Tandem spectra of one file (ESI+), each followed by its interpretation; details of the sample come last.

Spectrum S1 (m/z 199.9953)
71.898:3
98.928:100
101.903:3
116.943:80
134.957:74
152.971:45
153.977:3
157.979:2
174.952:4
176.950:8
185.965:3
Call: Reads as inorganic or metal-containing ion. Retention time: 2.3 min.

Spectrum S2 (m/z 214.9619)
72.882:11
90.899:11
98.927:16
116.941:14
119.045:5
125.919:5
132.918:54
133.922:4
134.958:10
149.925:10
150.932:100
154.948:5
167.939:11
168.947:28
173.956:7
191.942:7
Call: Reads as inorganic or metal-containing ion. Retention time: 2.4 min.

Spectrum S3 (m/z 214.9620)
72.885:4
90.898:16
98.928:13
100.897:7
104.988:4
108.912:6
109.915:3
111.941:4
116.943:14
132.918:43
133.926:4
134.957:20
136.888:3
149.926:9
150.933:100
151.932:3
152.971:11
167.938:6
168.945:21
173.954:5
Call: Reads as inorganic or metal-containing ion. Retention time: 2.5 min.

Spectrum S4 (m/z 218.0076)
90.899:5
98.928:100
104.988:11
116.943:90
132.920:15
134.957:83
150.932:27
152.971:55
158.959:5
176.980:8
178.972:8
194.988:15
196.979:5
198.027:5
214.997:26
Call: Reads as inorganic or metal-containing ion. Retention time: 2.7 min.

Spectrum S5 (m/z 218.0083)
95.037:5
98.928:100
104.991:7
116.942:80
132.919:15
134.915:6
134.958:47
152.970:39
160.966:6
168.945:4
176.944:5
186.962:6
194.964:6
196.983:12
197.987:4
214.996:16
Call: Reads as inorganic or metal-containing ion. Retention time: 2.7 min.

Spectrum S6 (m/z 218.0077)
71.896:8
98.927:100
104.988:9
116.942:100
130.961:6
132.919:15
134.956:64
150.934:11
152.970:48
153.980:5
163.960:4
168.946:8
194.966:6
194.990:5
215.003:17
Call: Reads as inorganic or metal-containing ion. Retention time: 2.7 min.

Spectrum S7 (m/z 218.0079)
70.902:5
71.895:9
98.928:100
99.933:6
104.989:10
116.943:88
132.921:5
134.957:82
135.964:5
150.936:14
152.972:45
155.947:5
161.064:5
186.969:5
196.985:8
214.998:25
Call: Reads as inorganic or metal-containing ion. Retention time: 2.8 min.

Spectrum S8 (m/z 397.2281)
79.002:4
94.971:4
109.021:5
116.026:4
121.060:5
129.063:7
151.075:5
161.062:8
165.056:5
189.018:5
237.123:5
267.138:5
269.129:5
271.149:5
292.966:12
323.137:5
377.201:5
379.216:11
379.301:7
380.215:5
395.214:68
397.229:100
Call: Best ion formula, uncertain: C27H29N2O+. Retention time: 3.7 min.

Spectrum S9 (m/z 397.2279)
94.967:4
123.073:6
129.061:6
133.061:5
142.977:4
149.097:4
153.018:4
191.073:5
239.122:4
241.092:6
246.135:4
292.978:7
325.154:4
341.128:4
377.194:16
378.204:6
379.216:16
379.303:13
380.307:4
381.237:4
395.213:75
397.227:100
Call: Best ion formula, uncertain: C27H29N2O+. Retention time: 3.9 min.

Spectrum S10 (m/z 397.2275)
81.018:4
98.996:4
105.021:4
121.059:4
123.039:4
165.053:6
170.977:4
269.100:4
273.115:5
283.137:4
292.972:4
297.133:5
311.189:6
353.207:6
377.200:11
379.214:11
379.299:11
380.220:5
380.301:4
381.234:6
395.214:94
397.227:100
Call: Best ion formula, uncertain: C27H29N2O+. A better scan would help confirm this. Retention time: 4.0 min.

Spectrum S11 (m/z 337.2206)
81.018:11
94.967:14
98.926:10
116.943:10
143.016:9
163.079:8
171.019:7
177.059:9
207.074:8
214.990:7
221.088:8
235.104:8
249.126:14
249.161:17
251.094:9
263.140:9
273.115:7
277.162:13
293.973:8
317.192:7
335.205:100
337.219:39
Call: Formula candidates: C20H33O2S+ 0.12. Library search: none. Retention time: 4.0 min.

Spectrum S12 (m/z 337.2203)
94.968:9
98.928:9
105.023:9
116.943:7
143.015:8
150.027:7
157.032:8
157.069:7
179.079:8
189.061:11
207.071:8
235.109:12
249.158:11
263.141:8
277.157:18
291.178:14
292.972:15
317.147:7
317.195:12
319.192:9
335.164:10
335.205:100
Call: Mass differences fit C2H6O to 291.178. Formula candidates: C20H33O2S+ 0.09. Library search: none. Retention time: 4.0 min.

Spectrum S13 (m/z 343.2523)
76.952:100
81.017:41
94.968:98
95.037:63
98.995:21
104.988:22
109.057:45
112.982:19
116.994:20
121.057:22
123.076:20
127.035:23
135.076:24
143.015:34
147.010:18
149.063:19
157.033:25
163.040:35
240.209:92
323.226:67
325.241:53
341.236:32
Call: Mass differences fit H2O to 325.241. Formula: undetermined. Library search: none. Retention time: 4.1 min.

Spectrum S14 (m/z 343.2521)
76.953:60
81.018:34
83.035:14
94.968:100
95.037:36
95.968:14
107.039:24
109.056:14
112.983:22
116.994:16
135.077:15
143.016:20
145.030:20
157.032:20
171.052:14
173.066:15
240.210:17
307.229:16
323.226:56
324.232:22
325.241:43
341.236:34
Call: Mass differences fit H2O to 325.241, 2 H2O to 307.229. Formula: undetermined. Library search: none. Retention time: 4.2 min.

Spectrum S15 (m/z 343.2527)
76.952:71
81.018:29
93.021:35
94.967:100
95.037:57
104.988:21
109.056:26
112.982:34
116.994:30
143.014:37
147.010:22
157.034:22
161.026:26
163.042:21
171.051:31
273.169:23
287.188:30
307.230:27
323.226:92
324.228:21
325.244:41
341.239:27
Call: Mass differences fit 2 H2O to 307.230, C4H8 to 287.188. Formula: undetermined. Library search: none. Retention time: 4.2 min.

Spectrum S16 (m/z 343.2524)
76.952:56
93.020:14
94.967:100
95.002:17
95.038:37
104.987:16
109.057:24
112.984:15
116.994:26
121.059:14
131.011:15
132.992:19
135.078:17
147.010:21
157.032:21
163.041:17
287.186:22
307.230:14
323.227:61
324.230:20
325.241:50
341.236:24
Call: Mass differences fit H2O to 325.241, 2 H2O to 307.230. Formula: undetermined. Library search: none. Retention time: 4.3 min.

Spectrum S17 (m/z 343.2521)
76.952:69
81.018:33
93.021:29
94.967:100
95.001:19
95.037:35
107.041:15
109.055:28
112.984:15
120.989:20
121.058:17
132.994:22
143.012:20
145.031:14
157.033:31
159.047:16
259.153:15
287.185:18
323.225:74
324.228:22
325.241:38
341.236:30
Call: Mass differences fit H2O to 325.241. Formula: undetermined. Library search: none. Retention time: 4.3 min.

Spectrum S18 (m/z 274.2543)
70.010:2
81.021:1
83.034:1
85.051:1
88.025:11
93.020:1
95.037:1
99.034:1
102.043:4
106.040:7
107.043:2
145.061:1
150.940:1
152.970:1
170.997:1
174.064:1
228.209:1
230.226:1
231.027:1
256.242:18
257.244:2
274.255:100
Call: Mass differences fit H2O to 256.242. Formula: undetermined. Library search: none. Retention time: 4.4 min.

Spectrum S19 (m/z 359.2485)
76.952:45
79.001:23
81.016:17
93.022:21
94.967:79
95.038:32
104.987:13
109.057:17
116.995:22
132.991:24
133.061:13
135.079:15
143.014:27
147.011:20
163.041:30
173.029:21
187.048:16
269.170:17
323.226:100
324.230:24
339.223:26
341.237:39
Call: Mass differences fit H2O to 341.237, 2 H2O to 323.226. Formula: undetermined. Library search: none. Retention time: 4.5 min.

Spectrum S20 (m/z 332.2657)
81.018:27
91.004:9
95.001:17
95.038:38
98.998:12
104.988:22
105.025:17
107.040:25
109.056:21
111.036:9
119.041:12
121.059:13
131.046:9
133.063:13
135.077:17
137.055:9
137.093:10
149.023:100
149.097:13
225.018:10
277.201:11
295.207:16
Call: Formula: undetermined. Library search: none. Retention time: 4.5 min.

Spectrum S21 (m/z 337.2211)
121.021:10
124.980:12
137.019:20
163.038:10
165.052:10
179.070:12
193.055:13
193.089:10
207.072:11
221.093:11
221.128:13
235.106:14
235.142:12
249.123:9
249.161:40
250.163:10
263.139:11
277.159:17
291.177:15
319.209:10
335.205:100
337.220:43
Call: Mass differences fit H2O to 319.209, C2H6O to 291.177. Formula: undetermined. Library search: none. Retention time: 4.5 min.

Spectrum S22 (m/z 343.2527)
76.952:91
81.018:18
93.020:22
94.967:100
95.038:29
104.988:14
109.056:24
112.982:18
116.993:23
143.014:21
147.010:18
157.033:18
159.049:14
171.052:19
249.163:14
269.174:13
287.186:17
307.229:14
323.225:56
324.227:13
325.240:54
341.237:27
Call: Mass differences fit H2O to 325.240, 2 H2O to 307.229. Formula: undetermined. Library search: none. Retention time: 4.5 min.

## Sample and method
Acquired on: impact HD
Run type: blank
Dataset: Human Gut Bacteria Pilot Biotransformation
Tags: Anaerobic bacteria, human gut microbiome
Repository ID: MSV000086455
